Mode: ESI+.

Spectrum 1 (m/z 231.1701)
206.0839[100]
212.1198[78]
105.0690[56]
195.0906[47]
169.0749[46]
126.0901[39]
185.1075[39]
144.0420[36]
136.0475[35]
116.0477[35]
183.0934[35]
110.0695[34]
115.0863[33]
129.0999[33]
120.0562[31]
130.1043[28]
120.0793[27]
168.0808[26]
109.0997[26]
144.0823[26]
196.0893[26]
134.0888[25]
Fragments with one fitting formula: 115.0863 C5H11N2O+. Retention 322 s.

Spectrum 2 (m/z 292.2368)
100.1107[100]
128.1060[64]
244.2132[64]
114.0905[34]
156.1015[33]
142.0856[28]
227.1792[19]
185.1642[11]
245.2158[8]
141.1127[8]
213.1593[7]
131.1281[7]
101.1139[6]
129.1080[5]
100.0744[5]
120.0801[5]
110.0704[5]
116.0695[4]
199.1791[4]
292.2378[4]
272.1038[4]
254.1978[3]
Fragments with one fitting formula: 131.1281 C5H15N4+, 100.1107 C6H14N+. Retention 290 s.

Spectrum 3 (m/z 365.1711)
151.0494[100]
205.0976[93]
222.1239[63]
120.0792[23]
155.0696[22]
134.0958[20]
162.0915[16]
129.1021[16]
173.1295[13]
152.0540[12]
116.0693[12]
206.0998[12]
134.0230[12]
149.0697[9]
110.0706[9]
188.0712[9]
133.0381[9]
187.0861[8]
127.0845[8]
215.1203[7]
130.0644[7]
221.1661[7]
Precursor loses C8H13NO5 to 162.0915. Fragments with one fitting formula: 116.0693 C5H10NO2+. Ranked ion formulas (unconfirmed): C15H29N2O6S+, score 0.13. Retention 307 s.

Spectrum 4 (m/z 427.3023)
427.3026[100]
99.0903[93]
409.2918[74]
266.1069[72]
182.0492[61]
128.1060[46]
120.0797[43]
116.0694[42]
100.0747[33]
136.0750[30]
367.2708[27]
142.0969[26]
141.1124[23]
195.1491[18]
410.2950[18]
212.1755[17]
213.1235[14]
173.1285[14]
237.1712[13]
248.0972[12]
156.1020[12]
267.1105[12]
Ion C20H39N6O4+, likely [M+H]+ of C20H38N6O4; structure open. This scan alone may not settle the call. Confidence 0.81. Retention 290 s.
Peak formulas, by exact mass: 99.0903: C5H11N2+; 100.0747: C5H10NO+; 116.0694: C5H10NO2+; 120.0797: C8H10N+; 128.1060: C7H14NO+; 136.0750: C8H10NO+; 141.1124: C6H13N4+; 142.0969: C6H12N3O+; 156.1020: C8H14NO2+; 173.1285: C8H17N2O2+; 195.1491: C11H19N2O+; 212.1755: C11H22N3O+; 213.1235: C10H17N2O3+; 237.1712: C12H21N4O+ (loss of C8H18N2O3); 367.2708: C19H35N4O3+ (loss of CH4N2O); 409.2918: C20H37N6O3+ (loss of H2O); 427.3026: precursor
Possible structures for C20H38N6O4 [M+H]+ (probability): leupeptin, CC(=O)NC(CC(C)C)C(=O)NC(CC(C)C)C(=O)NC(C=O)CCCNC(=N)N: 0.11; not listed: 0.89

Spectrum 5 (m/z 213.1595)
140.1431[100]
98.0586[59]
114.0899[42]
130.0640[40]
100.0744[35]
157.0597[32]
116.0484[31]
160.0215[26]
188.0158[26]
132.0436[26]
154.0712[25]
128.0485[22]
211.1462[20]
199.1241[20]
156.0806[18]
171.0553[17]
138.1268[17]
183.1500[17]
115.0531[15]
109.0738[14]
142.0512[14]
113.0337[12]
Ion C11H21N2O2+, likely [M+H]+ of C11H20N2O2; structure open. This scan alone may not settle the call. Confidence 0.71. Retention 306 s.
Peak formulas, by exact mass: 98.0586: C5H8NO+ (loss of C6H13NO); 100.0744: C5H10NO+ (loss of C6H11NO); 109.0738: C6H9N2+ (loss of C5H12O2); 113.0337: C4H5N2O2+ (loss of C7H16); 114.0899: C6H12NO+ (loss of C5H9NO); 115.0531: C9H7+ (loss of C2H14N2O2); 116.0484: C8H6N+ (loss of C3H15NO2); 138.1268: C9H16N+ (loss of C2H5NO2); 140.1431: C9H18N+ (loss of C2H3NO2); 183.1500: C10H19N2O+ (loss of CH2O)

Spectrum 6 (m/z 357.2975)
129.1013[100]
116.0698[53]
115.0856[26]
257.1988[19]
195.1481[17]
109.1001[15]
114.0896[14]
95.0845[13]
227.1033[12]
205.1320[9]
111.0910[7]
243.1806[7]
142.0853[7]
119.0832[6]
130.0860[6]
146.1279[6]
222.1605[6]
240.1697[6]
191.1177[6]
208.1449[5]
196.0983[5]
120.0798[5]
Fragments with one fitting formula: 146.1279 C6H16N3O+, 116.0698 C5H10NO2+, 115.0856 C5H11N2O+. Retention 322 s.

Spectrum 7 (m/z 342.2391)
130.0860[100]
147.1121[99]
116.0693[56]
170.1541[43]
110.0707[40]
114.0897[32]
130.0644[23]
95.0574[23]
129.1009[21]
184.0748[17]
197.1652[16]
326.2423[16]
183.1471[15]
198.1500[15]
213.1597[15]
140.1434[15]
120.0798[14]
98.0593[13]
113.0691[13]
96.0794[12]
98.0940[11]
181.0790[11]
Fragments with one fitting formula: 140.1434 C9H18N+, 116.0693 C5H10NO2+, 98.0940 C6H12N+. Retention 303 s.

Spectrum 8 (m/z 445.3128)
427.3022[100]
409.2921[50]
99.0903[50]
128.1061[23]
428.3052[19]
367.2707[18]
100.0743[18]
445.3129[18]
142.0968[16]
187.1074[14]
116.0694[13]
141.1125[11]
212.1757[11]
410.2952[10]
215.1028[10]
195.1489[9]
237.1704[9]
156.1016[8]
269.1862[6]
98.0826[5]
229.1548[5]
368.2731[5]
Tentative composition C20H41N6O5+. This ion alone may not settle the call. Confidence 0.87. Retention 289 s.
Peak formulas, by exact mass: 99.0903: C5H11N2+; 100.0743: C5H10NO+; 116.0694: C5H10NO2+; 128.1061: C7H14NO+; 141.1125: C6H13N4+; 142.0968: C6H12N3O+; 156.1016: C8H14NO2+; 187.1074: C8H15N2O3+; 195.1489: C11H19N2O+; 212.1757: C11H22N3O+; 367.2707: C19H35N4O3+ (loss of CH6N2O2); 409.2921: C20H37N6O3+ (loss of 2 H2O); 427.3022: C20H39N6O4+ (loss of H2O); 445.3129: precursor

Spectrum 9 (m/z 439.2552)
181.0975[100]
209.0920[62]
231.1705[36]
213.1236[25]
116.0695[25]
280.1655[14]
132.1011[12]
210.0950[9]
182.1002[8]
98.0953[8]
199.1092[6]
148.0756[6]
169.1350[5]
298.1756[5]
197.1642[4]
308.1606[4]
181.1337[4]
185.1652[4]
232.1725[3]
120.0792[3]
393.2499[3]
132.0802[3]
Tentative composition C21H35N4O6+. Confidence 0.79. Retention 310 s.
Peak formulas, by exact mass: 98.0953: C6H12N+; 116.0695: C5H10NO2+; 132.1011: C6H14NO2+; 148.0756: C9H10NO+; 181.0975: C9H13N2O2+; 197.1642: C11H21N2O+; 209.0920: C10H13N2O3+

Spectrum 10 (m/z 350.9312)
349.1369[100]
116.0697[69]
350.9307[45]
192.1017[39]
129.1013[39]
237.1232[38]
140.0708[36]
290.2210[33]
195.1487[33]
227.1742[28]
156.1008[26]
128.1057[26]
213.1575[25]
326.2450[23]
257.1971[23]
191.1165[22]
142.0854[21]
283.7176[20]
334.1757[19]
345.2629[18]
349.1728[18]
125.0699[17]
Fragments with one fitting formula: 116.0697 C5H10NO2+. Retention 318 s.

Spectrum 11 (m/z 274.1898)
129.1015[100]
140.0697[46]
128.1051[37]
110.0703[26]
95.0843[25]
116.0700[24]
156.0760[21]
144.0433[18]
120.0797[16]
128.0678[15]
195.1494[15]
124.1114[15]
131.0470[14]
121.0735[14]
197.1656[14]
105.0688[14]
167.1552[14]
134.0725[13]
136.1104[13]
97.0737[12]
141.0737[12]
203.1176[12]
Fragments with one fitting formula: 167.1552 C10H19N2+. Retention 297 s.

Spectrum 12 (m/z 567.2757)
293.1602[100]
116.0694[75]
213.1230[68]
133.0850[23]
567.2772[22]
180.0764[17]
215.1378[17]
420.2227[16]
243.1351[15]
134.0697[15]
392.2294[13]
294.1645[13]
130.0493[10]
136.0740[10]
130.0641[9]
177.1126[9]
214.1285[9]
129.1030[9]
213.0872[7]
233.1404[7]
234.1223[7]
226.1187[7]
Fragments with one fitting formula: 116.0694 C5H10NO2+. Retention 297 s.

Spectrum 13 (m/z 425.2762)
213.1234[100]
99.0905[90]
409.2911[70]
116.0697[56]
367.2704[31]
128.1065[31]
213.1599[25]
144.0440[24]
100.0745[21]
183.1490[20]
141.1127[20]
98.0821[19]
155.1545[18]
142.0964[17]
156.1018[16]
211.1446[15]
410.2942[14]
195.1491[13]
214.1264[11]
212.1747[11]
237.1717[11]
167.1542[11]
Tentative composition C21H37N4O5+. This scan alone may not settle the call. Confidence 0.62. Retention 303 s.
Peak formulas, by exact mass: 99.0905: C5H11N2+; 100.0745: C5H10NO+; 116.0697: C5H10NO2+; 128.1065: C7H14NO+; 141.1127: C6H13N4+; 142.0964: C6H12N3O+; 144.0440: C9H6NO+; 155.1545: C9H19N2+; 156.1018: C8H14NO2+; 167.1542: C10H19N2+; 183.1490: C10H19N2O+; 195.1491: C11H19N2O+; 212.1747: C11H22N3O+; 213.1234: C10H17N2O3+; 213.1599: C11H21N2O2+; 237.1717: C12H21N4O+ (loss of C9H16O4); 367.2704: C19H35N4O3+ (loss of C2H2O2)

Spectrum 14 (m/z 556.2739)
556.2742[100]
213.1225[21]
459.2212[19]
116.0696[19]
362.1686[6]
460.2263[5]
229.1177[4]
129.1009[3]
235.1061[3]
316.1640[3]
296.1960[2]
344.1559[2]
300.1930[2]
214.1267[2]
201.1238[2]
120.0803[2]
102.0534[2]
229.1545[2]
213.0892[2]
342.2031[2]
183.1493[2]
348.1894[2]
Ion C26H39N5NaO7+, likely [M+Na]+ of C26H39N5O7; structure open. Confidence 0.79. Retention 296 s.
Peak formulas, by exact mass: 102.0534: C4H8NO2+; 116.0696: C5H10NO2+; 120.0803: C8H10N+; 183.1493: C10H19N2O+; 556.2742: precursor

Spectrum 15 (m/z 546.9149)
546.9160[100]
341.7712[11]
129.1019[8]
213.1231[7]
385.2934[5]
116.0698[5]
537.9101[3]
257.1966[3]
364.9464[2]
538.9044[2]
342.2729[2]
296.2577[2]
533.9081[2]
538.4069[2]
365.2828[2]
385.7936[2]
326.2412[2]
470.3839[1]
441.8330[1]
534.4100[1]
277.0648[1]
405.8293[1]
Fragments with one fitting formula: 116.0698 C5H10NO2+. Retention 316 s.

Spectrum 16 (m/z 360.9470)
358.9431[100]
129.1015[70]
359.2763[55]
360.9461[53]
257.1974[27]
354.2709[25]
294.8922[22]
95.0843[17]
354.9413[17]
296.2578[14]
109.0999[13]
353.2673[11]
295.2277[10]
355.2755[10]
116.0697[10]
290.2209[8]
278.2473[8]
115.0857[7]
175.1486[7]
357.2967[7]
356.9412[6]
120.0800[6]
Fragments with one fitting formula: 116.0697 C5H10NO2+, 115.0857 C5H11N2O+. Retention 317 s.

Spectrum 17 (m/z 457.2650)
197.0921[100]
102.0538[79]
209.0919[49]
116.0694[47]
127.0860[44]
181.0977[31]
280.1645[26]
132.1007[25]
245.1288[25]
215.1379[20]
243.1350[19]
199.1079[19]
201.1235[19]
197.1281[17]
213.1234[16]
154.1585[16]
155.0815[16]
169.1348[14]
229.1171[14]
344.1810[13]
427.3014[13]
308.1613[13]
Ion C21H37N4O7+, likely [M+H]+ of C21H36N4O7; structure open. This scan alone may not settle the call. Confidence 0.81. Retention 292 s.
Peak formulas, by exact mass: 102.0538: C4H8NO2+; 116.0694: C5H10NO2+; 127.0860: C6H11N2O+; 132.1007: C6H14NO2+; 154.1585: C10H20N+; 155.0815: C7H11N2O2+; 181.0977: C9H13N2O2+; 197.0921: C9H13N2O3+; 197.1281: C10H17N2O2+; 199.1079: C9H15N2O3+; 201.1235: C9H17N2O3+; 209.0919: C10H13N2O3+; 213.1234: C10H17N2O3+; 215.1379: C10H19N2O3+; 229.1171: C10H17N2O4+; 280.1645: C14H22N3O3+ (loss of C7H15NO4)

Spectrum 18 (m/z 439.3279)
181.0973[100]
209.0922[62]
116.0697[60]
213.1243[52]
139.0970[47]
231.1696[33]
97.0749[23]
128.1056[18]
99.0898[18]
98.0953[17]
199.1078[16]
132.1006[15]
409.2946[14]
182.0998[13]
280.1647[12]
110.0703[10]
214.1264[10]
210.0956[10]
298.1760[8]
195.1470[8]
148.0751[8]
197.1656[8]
Fragments with one fitting formula: 116.0697 C5H10NO2+, 99.0898 C5H11N2+, 98.0953 C6H12N+. Retention 307 s.

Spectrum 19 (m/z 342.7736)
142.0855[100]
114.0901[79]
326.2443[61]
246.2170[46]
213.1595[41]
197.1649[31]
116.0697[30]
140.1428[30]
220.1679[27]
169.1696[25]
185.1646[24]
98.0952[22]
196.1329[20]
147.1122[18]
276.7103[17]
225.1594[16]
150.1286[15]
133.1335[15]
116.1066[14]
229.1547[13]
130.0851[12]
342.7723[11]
Fragments with one fitting formula: 140.1428 C9H18N+, 133.1335 C6H17N2O+, 116.0697 C5H10NO2+, 98.0952 C6H12N+. Retention 309 s.

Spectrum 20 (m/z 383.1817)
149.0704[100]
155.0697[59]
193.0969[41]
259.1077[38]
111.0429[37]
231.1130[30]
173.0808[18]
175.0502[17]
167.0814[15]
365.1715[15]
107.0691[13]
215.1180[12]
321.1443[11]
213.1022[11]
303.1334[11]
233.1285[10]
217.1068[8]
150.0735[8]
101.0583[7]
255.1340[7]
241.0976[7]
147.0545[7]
Tentative composition C18H27N2O7+. This scan alone may not settle the call. Confidence 0.63. Retention 305 s.
Peak formulas, by exact mass: 101.0583: C5H9O2+; 107.0691: C4H11O3+; 111.0429: C6H7O2+; 147.0545: C8H7N2O+; 149.0704: C8H9N2O+; 155.0697: C8H11O3+; 167.0814: C8H11N2O2+; 173.0808: C8H13O4+; 175.0502: C9H7N2O2+; 193.0969: C10H13N2O2+ (loss of C8H14O5); 215.1180: C13H15N2O+ (loss of C5H12O6); 217.1068: C10H17O5+ (loss of C8H10N2O2); 231.1130: C13H15N2O2+ (loss of C5H12O5); 233.1285: C13H17N2O2+ (loss of C5H10O5); 303.1334: C16H19N2O4+ (loss of C2H8O3); 321.1443: C16H21N2O5+ (loss of C2H6O2); 365.1715: C18H25N2O6+ (loss of H2O)

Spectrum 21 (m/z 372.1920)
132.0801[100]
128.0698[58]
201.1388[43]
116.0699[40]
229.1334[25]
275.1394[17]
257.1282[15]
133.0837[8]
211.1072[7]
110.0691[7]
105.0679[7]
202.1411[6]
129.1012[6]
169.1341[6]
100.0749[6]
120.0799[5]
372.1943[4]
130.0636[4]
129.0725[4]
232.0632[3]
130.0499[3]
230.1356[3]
Tentative composition C20H26N3O4+. Confidence 0.65. Retention 295 s.
Peak formulas, by exact mass: 100.0749: C5H10NO+; 105.0679: C8H9+; 110.0691: C5H8N3+; 116.0699: C5H10NO2+; 120.0799: C8H10N+; 128.0698: C6H10NO2+; 130.0636: C9H8N+; 132.0801: C9H10N+; 169.1341: C9H17N2O+; 201.1388: C13H17N2+ (loss of C7H9NO4); 211.1072: C10H15N2O3+ (loss of C10H11NO); 229.1334: C14H17N2O+ (loss of C6H9NO3); 257.1282: C15H17N2O2+ (loss of C5H9NO2); 275.1394: C15H19N2O3+ (loss of C5H7NO)

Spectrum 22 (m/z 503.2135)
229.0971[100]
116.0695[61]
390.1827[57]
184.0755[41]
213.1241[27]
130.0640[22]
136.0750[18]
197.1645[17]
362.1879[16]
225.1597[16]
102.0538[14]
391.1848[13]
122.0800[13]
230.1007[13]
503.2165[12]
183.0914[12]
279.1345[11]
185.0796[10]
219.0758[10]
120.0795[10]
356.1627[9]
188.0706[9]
Fragments with one fitting formula: 122.0800 C4H12NO3+, 116.0695 C5H10NO2+, 102.0538 C4H8NO2+. Retention 300 s.

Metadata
Organism or sample type: Photorhabdus or Xenorhabdus
Instrument: impact
Preparation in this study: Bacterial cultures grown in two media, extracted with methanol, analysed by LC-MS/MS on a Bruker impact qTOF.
Run details: extract: methanol; material: bacterial culture extract; method: Bruker impact qTOF LC-MS/MS
Data set: PhotoXeno Thai screen
Accession: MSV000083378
